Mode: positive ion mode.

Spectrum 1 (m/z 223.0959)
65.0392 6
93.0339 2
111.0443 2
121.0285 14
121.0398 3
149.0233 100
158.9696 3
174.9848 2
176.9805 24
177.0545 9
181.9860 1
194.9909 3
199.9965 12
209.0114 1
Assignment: [M+H]+ of C12H14O4; best candidate, uncertain: Diethyl phthalate, CCOC(=O)c1ccccc1C(=O)OCC. It comes off at 12.8 min.
Assigned peaks: 177.0545: C10H9O3+ (C2H6O lost); 149.0233: C8H5O3+ (C4H10O lost); 121.0285: C7H5O2+ (C5H10O2 lost); 65.0392: C5H5+ (C7H10O4 lost)
Chance of each structure for C12H14O4 [M+H]+: Diethyl phthalate, CCOC(=O)c1ccccc1C(=O)OCC, p=67%; not listed, p=33%

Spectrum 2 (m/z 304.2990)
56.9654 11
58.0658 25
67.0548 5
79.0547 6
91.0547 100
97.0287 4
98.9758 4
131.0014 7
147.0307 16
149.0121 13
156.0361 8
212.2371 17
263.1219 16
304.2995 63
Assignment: Likely Benzododecinium, CCCCCCCCCCCC[N+](C)(C)Cc1ccccc1 or a close isomer (C21H38N, [M]+). It comes off at 12.8 min.
Assigned peaks: 304.2995: C21H38N+ (precursor); 212.2371: C14H30N+ (C7H8 lost); 91.0547: C7H7+; 79.0547: C6H7+; 67.0548: C5H7+; 58.0658: C3H8N+
Chance of each structure for C21H38N [M]+: Benzododecinium, CCCCCCCCCCCC[N+](C)(C)Cc1ccccc1, p=45%; not listed, p=55%

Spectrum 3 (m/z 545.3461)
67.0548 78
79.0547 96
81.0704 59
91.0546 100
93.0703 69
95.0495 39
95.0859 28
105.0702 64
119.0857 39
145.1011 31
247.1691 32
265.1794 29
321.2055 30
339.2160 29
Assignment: C32H49O7+; most likely C32H48O7 as [M+H]+. No structure assigned. It comes off at 13.6 min.
Assigned peaks: 339.2160: C19H31O5+; 321.2055: C19H29O4+; 265.1794: C16H25O3+; 247.1691: C16H23O2+; 145.1011: C11H13+; 119.0857: C9H11+; 105.0702: C8H9+; 95.0859: C7H11+; 95.0495: C6H7O+; 93.0703: C7H9+; 91.0546: C7H7+; 81.0704: C6H9+; 79.0547: C6H7+; 67.0548: C5H7+

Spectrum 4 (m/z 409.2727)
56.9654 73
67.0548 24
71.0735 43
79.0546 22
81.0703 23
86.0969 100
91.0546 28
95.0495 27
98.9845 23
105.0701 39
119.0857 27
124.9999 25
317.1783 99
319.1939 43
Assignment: By mass alone: 119.0857 C9H11+, 105.0701 C8H9+, 95.0495 C6H7O+, 91.0546 C7H7+, 86.0969 C5H12N+, 81.0703 C6H9+, 79.0546 C6H7+, 67.0548 C5H7+. Commonly read as 91.0546 (benzyl or tropylium), though other structures fit. It comes off at 13.6 min.

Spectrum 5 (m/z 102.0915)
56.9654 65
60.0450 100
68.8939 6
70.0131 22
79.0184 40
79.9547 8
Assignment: Best ion formula, uncertain: C5H12NO+. Possibly formed in the source. Some main peaks are unassigned, so the spectrum may be mixed. It comes off at 13.5 min.

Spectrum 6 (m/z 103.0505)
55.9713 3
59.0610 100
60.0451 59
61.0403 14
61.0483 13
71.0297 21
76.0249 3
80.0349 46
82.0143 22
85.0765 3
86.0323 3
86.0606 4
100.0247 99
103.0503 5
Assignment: C3H7N2O2+; most likely C3H6N2O2 as [M+H]+. No structure assigned. Some main peaks are unassigned, so the spectrum may be mixed. It comes off at 13.7 min.

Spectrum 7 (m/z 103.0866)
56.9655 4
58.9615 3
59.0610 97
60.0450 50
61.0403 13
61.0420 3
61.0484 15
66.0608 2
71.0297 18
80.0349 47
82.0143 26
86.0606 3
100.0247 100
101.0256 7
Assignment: C4H11N2O+; most likely C4H10N2O as [M+H]+. No structure assigned. Some main peaks are unassigned, so the spectrum may be mixed. It comes off at 13.6 min.

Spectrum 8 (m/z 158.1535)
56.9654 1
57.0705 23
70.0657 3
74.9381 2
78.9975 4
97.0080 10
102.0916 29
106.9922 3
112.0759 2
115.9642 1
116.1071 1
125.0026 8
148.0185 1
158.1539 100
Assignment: C9H20NO+; most likely C9H19NO as [M+H]+. No structure assigned. It comes off at 12.1 min.
Assigned peaks: 158.1539: C9H20NO+ (precursor); 116.1071: C6H14NO+ (C3H6 lost); 102.0916: C5H12NO+ (C4H8 lost); 70.0657: C4H8N+ (C5H12O lost); 57.0705: C4H9+ (C5H11NO lost)

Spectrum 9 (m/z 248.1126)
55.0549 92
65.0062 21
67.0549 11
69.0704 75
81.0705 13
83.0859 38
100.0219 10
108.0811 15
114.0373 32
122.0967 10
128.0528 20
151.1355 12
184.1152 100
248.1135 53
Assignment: [M+H]+ of C11H21NOS2; a weak lead is 1-isothiocyanato-9-(methylsulfinyl)nonane, C[S+]([O-])CCCCCCCCCN=C=S or something close to it. It comes off at 12.6 min.
Assigned peaks: 248.1135: C11H22NOS2+ (precursor); 184.1152: C10H18NS+ (CH4OS lost); 128.0528: C6H10NS+ (C5H12OS lost); 122.0967: C8H12N+ (C3H10OS2 lost); 114.0373: C5H8NS+ (C6H14OS lost); 108.0811: C7H10N+ (C4H12OS2 lost); 100.0219: C4H6NS+ (C7H16OS lost); 83.0859: C6H11+ (C5H11NOS2 lost); 81.0705: C6H9+ (C5H13NOS2 lost); 69.0704: C5H9+ (C6H13NOS2 lost); 67.0549: C5H7+ (C6H15NOS2 lost); 65.0062: CH5OS+ (C10H17NS lost); 55.0549: C4H7+ (C7H15NOS2 lost)
Chance of each structure for C11H21NOS2 [M+H]+: 1-isothiocyanato-9-(methylsulfinyl)nonane, C[S+]([O-])CCCCCCCCCN=C=S, p=42%; not listed, p=58%

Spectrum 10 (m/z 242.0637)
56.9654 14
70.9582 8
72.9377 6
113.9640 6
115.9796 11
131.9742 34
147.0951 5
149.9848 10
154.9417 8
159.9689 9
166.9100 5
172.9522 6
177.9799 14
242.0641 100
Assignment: Ion formula C9H17NNaOS2+; adduct and structure open. This ion alone may not settle the call. It comes off at 11.0 min.

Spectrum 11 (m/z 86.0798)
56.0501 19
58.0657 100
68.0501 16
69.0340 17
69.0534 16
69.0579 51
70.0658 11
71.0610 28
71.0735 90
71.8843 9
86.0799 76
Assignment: Mass differences fit NH3 to 69.0534. It comes off at 14.0 min.

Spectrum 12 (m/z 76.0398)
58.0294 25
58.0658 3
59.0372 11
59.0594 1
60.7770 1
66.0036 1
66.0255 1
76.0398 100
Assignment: Best ion formula, uncertain: C2H6NO2+. It comes off at 12.6 min.
Assigned peaks: 76.0398: C2H6NO2+ (precursor); 58.0294: C2H4NO+ (H2O lost)
Chance of each structure for C2H5NO2 [M+H]+: N,N-dihydroxyethenamine, C=CN(O)O, p=11%; Glycine, NCC(=O)O, p=8%; Nitroethane, CC[N+](=O)[O-], p=6%; 2-hydroxyacetamide, NC(=O)CO, p=5%; Acetohydroxamic acid, CC(=O)NO, p=4%; not listed, p=66%

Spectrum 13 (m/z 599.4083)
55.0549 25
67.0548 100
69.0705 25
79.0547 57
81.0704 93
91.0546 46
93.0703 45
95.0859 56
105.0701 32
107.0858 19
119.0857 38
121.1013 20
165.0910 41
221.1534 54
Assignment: Ion formula C40H55O4+; adduct and structure open. This scan alone may not settle the call. It comes off at 13.7 min.
Assigned peaks: 221.1534: C14H21O2+; 165.0910: C10H13O2+; 121.1013: C9H13+; 119.0857: C9H11+; 107.0858: C8H11+; 105.0701: C8H9+; 95.0859: C7H11+; 93.0703: C7H9+; 91.0546: C7H7+; 81.0704: C6H9+; 79.0547: C6H7+; 69.0705: C5H9+; 67.0548: C5H7+; 55.0549: C4H7+

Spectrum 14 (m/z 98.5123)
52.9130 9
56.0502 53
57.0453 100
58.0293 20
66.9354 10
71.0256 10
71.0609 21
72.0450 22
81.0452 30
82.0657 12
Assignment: No confident match or formula. It comes off at 13.4 min.

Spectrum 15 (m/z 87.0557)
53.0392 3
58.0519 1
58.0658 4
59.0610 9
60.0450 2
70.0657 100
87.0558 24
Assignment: By mass alone: 59.0610 C2H7N2+. It comes off at 13.8 min.

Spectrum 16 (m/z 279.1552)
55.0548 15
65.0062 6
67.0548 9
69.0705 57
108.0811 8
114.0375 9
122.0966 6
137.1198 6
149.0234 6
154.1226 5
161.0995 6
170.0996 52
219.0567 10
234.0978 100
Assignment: Mass differences fit C2H7N to 234.0978. By mass alone: 69.0705 C5H9+, 67.0548 C5H7+, 55.0548 C4H7+. Candidate ion formulas, none certain: C12H27N2OS2+, score 0.32. It comes off at 11.8 min.

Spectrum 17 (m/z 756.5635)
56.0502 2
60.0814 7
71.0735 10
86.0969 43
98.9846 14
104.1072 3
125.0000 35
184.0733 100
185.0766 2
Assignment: By mass alone: 86.0969 C5H12N+, 60.0814 C3H10N+. It comes off at 11.3 min.

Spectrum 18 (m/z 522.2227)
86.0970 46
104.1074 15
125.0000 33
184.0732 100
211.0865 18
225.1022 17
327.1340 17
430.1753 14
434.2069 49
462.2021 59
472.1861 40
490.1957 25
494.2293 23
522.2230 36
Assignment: Mass differences fit CO to 494.2293. By mass alone: 104.1074 C5H14NO+, 86.0970 C5H12N+. It comes off at 14.0 min.

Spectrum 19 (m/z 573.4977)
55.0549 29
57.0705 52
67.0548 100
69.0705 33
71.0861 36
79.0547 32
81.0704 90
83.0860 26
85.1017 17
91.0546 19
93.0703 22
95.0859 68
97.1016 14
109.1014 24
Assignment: By mass alone: 109.1014 C8H13+, 97.1016 C7H13+, 95.0859 C7H11+, 93.0703 C7H9+, 91.0546 C7H7+, 85.1017 C6H13+, 83.0860 C6H11+, 81.0704 C6H9+, 79.0547 C6H7+, 71.0861 C5H11+, 69.0705 C5H9+, 67.0548 C5H7+, 57.0705 C4H9+, 55.0549 C4H7+. Commonly read as 91.0546 (benzyl or tropylium), though other structures fit. It comes off at 13.0 min.

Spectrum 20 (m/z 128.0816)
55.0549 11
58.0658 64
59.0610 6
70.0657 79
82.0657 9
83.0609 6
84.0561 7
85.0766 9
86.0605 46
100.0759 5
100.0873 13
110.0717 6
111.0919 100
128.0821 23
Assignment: Best ion formula, uncertain: C5H10N3O+. It comes off at 13.9 min.
Assigned peaks: 128.0821: C5H10N3O+ (precursor); 110.0717: C5H8N3+ (H2O lost); 100.0873: C4H10N3+ (CO lost); 86.0605: C4H8NO+ (CH2N2 lost); 85.0766: C4H9N2+ (HNCO lost); 84.0561: C3H6N3+ (C2H4O lost); 83.0609: C4H7N2+ (CH3NO lost); 70.0657: C4H8N+ (CH2N2O lost); 59.0610: C2H7N2+ (C3H3NO lost); 58.0658: C3H8N+ (C2H2N2O lost); 55.0549: C4H7+ (CH3N3O lost)

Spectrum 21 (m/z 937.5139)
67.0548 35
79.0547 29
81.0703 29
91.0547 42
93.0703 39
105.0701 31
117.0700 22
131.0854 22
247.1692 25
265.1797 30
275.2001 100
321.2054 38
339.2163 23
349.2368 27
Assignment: Best ion formula, uncertain: C49H77O17+. It comes off at 13.6 min.
Assigned peaks: 349.2368: C21H33O4+; 339.2163: C19H31O5+; 321.2054: C19H29O4+; 275.2001: C18H27O2+; 265.1797: C16H25O3+; 247.1692: C16H23O2+; 131.0854: C10H11+; 117.0700: C9H9+; 105.0701: C8H9+; 93.0703: C7H9+; 91.0547: C7H7+; 81.0703: C6H9+; 79.0547: C6H7+; 67.0548: C5H7+
Chance of each structure for C49H76O17 [M+H]+: arabidopside C, CCC=CCC1C(=O)C=CC1CCCCCCCC(=O)OCC(COC1OC(COC2OC(CO)C(O)C(O)C2O)C(O)C(O)C1O)OC(=O)CCCCCC1C=CC(=O)C1CC=CCC, p=10%; CCC=CCC1C(=O)C=CC1CCCCCCCC(=O)OC(COC(=O)CCCCCC1C=CC(=O)C1CC=CCC)COC1OC(COC2OC(CO)C(O)C(O)C2O)C(O)C(O)C1O, p=4%; not listed, p=86%

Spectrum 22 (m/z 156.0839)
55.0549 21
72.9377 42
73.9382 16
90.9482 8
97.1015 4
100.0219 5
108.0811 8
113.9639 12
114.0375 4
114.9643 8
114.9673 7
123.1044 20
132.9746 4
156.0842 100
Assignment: Best ion formula, uncertain: C8H14NS+. Possibly formed in the source. It comes off at 11.0 min.

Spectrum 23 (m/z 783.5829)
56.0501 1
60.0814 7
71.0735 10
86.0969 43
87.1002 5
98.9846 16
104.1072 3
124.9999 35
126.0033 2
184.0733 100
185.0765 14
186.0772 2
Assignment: By mass alone: 86.0969 C5H12N+, 60.0814 C3H10N+. It comes off at 13.6 min.

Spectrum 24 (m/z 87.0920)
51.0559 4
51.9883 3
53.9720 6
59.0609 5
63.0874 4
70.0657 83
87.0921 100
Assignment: Mass differences fit NH3 to 70.0657. Candidate ion formulas, none certain: C4H11N2+, score 0.79. Top candidate: [M+H]+ of C4H10N2. Assuming C4H11N2+: peaks explained: 70.0657 C4H8N+, 59.0609 C2H7N2+. It comes off at 12.5 min.

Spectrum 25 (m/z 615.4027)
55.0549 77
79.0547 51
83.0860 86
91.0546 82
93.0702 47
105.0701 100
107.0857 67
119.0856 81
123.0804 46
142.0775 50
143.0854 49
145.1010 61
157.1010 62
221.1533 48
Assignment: Best ion formula, uncertain: C40H55O5+. It comes off at 12.3 min.
Assigned peaks: 221.1533: C14H21O2+; 157.1010: C12H13+; 145.1010: C11H13+; 143.0854: C11H11+; 142.0775: C11H10+•; 123.0804: C8H11O+; 119.0856: C9H11+; 107.0857: C8H11+; 105.0701: C8H9+; 93.0702: C7H9+; 91.0546: C7H7+; 83.0860: C6H11+; 79.0547: C6H7+; 55.0549: C4H7+

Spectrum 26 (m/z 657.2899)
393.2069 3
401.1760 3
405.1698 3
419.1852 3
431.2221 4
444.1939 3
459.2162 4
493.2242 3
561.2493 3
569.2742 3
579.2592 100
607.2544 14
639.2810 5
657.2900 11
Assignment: Best ion formula, uncertain: C36H41N4O8+. It comes off at 13.5 min.
Assigned peaks: 657.2900: C36H41N4O8+ (precursor); 639.2810: C36H39N4O7+ (H2O lost); 607.2544: C35H35N4O6+ (CH6O2 lost)

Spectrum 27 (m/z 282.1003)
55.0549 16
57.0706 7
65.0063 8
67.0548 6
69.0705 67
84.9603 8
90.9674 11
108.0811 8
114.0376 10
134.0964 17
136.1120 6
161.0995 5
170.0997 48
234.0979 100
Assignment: C11H24NOS3+; most likely C11H23NOS3 as [M+H]+. No structure assigned. It comes off at 10.9 min.
Assigned peaks: 234.0979: C10H20NOS2+ (CH4S lost); 170.0997: C9H16NS+ (C2H8OS2 lost); 161.0995: C8H17OS+ (C3H7NS2 lost); 136.1120: C9H14N+ (C2H10OS3 lost); 134.0964: C9H12N+ (C2H12OS3 lost); 114.0376: C5H8NS+ (C6H16OS2 lost); 108.0811: C7H10N+ (C4H14OS3 lost); 90.9674: C2H3S2+ (C9H21NOS lost); 69.0705: C5H9+; 67.0548: C5H7+; 65.0063: CH5OS+; 57.0706: C4H9+; 55.0549: C4H7+
Chance of each structure for C11H23NOS3 [M+H]+: CSC(=S)NCCCCCCCC[S+](C)[O-] (in silico), p=16%; not listed, p=84%

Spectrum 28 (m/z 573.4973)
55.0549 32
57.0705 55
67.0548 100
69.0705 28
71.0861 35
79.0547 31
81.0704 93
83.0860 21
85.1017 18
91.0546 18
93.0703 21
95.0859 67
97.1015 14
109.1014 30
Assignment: By mass alone: 109.1014 C8H13+, 97.1015 C7H13+, 95.0859 C7H11+, 93.0703 C7H9+, 91.0546 C7H7+, 85.1017 C6H13+, 83.0860 C6H11+, 81.0704 C6H9+, 79.0547 C6H7+, 71.0861 C5H11+, 69.0705 C5H9+, 67.0548 C5H7+, 57.0705 C4H9+, 55.0549 C4H7+. Commonly read as 91.0546 (benzyl or tropylium), though other structures fit. It comes off at 12.3 min.

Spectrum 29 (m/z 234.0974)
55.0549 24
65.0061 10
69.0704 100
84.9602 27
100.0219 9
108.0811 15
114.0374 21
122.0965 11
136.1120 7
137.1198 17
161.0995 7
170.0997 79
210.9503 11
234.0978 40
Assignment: Best ion formula, uncertain: C10H20NOS2+. It comes off at 10.9 min.
Assigned peaks: 234.0978: C10H20NOS2+ (precursor); 170.0997: C9H16NS+ (CH4OS lost); 161.0995: C8H17OS+ (C2H3NS lost); 136.1120: C9H14N+ (CH6OS2 lost); 122.0965: C8H12N+ (C2H8OS2 lost); 114.0374: C5H8NS+ (C5H12OS lost); 108.0811: C7H10N+ (C3H10OS2 lost); 100.0219: C4H6NS+ (C6H14OS lost); 69.0704: C5H9+ (C5H11NOS2 lost); 65.0061: CH5OS+ (C9H15NS lost); 55.0549: C4H7+ (C6H13NOS2 lost)

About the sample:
Species: Arabidopsis thaliana
Acquired on: Q Exactive
Setting: far-red enriched light
Genotype: sulfotransferase 2a mutant
Treatment: wounding
Extract: methanol-water (1:1)
Time: 6 h after wounding
Material: leaves
Method: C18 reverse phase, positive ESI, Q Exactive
Project: Athaliana WT mutant 0-6h positive mode
